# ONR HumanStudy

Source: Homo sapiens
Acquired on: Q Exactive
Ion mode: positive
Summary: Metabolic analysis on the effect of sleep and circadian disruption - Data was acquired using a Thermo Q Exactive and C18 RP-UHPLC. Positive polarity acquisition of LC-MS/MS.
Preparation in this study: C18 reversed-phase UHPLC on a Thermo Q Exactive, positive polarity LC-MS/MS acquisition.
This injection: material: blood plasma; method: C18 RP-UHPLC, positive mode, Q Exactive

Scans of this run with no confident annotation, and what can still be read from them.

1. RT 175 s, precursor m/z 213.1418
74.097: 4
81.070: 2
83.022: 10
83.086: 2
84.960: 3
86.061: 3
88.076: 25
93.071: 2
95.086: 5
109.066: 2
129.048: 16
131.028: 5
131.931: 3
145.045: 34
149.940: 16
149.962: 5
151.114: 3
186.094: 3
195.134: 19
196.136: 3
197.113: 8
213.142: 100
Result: Small ions: 95.086 C7H11+, 93.071 C7H9+, 83.086 C6H11+, 81.070 C6H9+, 74.097 C4H12N+. No formula scored well. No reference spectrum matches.

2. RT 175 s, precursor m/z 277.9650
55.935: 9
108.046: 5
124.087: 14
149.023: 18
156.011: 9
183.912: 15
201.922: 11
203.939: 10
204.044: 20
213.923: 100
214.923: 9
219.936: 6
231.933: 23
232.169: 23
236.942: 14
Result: Reads as inorganic or metal-containing ion. (p = 0.80)

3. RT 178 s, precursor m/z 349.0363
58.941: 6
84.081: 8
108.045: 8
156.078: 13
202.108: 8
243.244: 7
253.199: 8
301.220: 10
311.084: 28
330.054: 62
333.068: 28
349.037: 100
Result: Ion formula probably C12H14KN4O4S+. This scan alone may not settle the call. Some main peaks are unassigned, so the spectrum may be mixed.

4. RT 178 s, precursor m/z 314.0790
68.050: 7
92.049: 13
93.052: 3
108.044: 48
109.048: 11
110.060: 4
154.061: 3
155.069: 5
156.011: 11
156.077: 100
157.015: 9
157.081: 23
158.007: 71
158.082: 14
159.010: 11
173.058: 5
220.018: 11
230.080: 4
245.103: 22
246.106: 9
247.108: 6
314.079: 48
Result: Small ions: 158.082 C7H12NO3+, 92.049 C6H6N+, 68.050 C4H6N+. No formula scored well. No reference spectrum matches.

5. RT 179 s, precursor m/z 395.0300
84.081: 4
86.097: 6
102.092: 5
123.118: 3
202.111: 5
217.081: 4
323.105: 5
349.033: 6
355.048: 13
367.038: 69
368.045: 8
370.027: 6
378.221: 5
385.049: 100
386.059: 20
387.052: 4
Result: Small ions: 102.092 C5H12NO+, 86.097 C5H12N+. No formula scored well. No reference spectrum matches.

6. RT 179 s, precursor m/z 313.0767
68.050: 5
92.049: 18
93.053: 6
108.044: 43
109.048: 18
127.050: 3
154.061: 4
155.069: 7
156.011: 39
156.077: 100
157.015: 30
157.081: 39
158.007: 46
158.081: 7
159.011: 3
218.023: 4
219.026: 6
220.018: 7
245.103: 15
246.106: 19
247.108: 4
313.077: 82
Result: Small ions: 92.049 C6H6N+, 68.050 C4H6N+. No formula scored well. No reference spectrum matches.

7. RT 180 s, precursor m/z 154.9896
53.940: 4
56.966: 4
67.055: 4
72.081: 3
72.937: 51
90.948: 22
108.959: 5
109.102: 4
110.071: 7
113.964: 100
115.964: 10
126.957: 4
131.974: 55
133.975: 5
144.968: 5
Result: Reads as inorganic or metal-containing ion. (p = 0.80)

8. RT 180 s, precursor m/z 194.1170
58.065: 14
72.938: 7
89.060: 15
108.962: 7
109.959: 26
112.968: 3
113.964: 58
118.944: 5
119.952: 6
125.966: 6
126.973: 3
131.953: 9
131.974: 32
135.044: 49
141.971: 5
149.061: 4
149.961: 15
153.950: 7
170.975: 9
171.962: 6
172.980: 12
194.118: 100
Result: Ion formula probably C11H16NO2+.

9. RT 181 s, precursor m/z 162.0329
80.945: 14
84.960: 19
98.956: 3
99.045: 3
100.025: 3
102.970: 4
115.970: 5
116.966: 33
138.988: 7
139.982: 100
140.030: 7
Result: Reads as inorganic or metal-containing ion. (p = 0.80)

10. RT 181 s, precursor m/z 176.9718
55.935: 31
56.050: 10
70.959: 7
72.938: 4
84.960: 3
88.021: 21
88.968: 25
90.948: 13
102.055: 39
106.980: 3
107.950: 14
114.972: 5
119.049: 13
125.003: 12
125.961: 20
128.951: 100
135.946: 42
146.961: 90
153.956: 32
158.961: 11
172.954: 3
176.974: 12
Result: Reads as inorganic or metal-containing ion. (p = 0.80)

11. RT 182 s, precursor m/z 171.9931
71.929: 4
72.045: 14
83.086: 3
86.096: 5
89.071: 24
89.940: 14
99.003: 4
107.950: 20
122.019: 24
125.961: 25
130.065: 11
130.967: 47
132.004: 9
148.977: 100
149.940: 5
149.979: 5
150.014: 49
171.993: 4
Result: Reads as inorganic or metal-containing ion. (p = 0.80)

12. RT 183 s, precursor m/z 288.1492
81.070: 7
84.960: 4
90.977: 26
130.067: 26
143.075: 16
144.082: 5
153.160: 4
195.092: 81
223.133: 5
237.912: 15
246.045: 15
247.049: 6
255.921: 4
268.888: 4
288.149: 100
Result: Tentatively C.I. Basic Red 9, N=C1C=CC(=C(c2ccc(N)cc2)c2ccc(N)cc2)C=C1 or a related isomer (C19H17N3, [M+H]+).

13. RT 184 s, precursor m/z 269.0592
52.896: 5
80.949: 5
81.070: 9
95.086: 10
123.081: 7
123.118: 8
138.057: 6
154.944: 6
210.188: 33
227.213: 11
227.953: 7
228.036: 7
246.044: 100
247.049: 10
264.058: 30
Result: Small ions: 123.081 C8H11O+, 95.086 C7H11+, 81.070 C6H9+. No formula scored well. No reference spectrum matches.

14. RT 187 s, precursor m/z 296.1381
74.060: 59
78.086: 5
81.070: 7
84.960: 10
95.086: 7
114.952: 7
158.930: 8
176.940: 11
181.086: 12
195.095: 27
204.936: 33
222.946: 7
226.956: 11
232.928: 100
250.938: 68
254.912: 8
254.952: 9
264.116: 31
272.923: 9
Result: Small ions: 95.086 C7H11+, 81.070 C6H9+, 74.060 C3H8NO+. No formula scored well. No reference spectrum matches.

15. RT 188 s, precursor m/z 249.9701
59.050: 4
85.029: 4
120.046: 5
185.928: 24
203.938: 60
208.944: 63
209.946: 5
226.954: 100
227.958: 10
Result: Reads as inorganic or metal-containing ion. (p = 0.80)

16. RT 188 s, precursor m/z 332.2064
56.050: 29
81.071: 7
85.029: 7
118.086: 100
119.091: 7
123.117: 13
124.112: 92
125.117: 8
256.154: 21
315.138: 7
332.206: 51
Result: Likely formula C16H29NO6 ([M+H]+, ion C16H30NO6+). (p = 0.83).
Peak formulas, by exact mass: m/z 332.206 C16H30NO6+ precursor; m/z 256.154 C13H22NO4+ loss of C3H8O2; m/z 124.112 C8H14N+; m/z 123.117 C9H15+; m/z 118.086 C5H12NO2+; m/z 85.029 C4H5O2+; m/z 81.071 C6H9+; m/z 56.050 C3H6N+

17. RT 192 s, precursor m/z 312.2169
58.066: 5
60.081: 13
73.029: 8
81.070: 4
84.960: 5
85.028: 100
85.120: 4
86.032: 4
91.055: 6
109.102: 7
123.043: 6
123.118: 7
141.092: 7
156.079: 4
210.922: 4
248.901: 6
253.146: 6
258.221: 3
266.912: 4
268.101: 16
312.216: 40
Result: Ion formula probably C17H30NO4+. This scan alone may not settle the call. (p = 0.82).
Peak formulas, by exact mass: m/z 312.216 C17H30NO4+ precursor; m/z 109.102 C8H13+; m/z 91.055 C7H7+; m/z 85.028 C4H5O2+; m/z 81.070 C6H9+; m/z 73.029 C3H5O2+; m/z 60.081 C3H10N+; m/z 58.066 C3H8N+

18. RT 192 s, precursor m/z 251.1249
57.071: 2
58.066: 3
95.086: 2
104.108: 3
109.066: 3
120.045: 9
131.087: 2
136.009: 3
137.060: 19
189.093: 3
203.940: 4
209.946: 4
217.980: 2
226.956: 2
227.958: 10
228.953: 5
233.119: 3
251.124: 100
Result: Ion formula probably C12H20NaO4+. This scan alone may not settle the call.

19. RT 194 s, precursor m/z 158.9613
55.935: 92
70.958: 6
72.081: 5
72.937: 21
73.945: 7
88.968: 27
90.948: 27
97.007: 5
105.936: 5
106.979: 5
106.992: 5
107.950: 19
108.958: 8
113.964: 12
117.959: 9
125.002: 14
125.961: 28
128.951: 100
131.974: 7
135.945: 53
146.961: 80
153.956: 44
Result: Reads as inorganic or metal-containing ion. (p = 0.80)

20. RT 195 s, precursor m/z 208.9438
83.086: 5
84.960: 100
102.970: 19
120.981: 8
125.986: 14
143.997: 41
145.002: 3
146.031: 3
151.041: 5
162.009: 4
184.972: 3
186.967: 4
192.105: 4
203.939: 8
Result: Reads as inorganic or metal-containing ion. (p = 0.80)

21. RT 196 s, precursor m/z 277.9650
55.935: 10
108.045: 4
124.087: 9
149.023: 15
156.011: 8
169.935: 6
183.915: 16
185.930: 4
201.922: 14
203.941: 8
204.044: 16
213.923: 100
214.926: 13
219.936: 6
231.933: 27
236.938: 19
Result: Reads as inorganic or metal-containing ion. (p = 0.80)

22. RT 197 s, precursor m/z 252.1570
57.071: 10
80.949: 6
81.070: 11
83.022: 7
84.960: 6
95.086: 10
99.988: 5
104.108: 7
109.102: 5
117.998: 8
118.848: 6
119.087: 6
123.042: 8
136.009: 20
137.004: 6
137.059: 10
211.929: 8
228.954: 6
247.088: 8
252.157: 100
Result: Ion formula probably C12H23NNaO3+. This scan alone may not settle the call.
